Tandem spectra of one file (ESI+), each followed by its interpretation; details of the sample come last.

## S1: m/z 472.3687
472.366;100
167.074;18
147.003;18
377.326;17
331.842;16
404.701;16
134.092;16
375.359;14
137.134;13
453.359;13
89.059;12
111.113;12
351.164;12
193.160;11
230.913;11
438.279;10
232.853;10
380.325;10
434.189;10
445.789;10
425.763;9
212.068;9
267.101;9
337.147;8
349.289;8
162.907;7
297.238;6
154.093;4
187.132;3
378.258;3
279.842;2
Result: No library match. No confident formula. Low-mass fragments fit 137.134 C10H17+, 89.059 C4H9O2+. Possible markers: 89.059 (polyethylene glycol unit). Retention 479 s.

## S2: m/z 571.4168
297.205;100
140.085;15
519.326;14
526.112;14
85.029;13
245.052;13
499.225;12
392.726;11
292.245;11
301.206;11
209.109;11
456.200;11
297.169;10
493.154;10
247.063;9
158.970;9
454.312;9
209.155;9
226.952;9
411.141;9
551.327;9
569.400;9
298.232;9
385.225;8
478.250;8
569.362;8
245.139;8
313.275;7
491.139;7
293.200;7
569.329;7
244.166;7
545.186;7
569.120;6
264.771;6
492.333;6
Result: Ion formula probably C30H60NaO8+. This ion alone may not settle the call. Some main peaks are unassigned, so the spectrum may be mixed. Retention 361 s.

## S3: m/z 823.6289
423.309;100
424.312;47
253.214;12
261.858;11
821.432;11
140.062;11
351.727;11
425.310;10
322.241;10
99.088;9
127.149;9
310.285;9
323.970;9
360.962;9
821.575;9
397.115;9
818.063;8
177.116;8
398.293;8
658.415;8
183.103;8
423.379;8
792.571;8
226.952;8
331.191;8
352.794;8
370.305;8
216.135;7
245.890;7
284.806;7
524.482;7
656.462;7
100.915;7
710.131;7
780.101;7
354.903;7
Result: Ion formula probably C46H88NaO10+. Retention 504 s.
Peak assignments: 127.149 = C9H19+ | 183.103 = C10H15O3+ | 331.191 = C20H27O4+ | 423.379 = C25H52NaO3+

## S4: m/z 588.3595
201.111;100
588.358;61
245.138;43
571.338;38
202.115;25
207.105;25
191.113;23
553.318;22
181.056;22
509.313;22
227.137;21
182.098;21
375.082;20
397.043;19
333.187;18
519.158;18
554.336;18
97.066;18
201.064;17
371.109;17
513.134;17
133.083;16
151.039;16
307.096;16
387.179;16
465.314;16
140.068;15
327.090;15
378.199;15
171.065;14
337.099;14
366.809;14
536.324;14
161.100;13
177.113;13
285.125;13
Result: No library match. No confident formula. Precursor loses H2O + NH3 to 553.318. Low-mass fragments fit 97.066 C6H9O+. Retention 224 s.

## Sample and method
Sample origin: Homo sapiens
Instrument: maXis
Material: skin swab, Arm
Time: week 9
Treatment: personal products resumed
Method: C18 positive ESI, maXis Q-TOF
Clinical group: healthy
Data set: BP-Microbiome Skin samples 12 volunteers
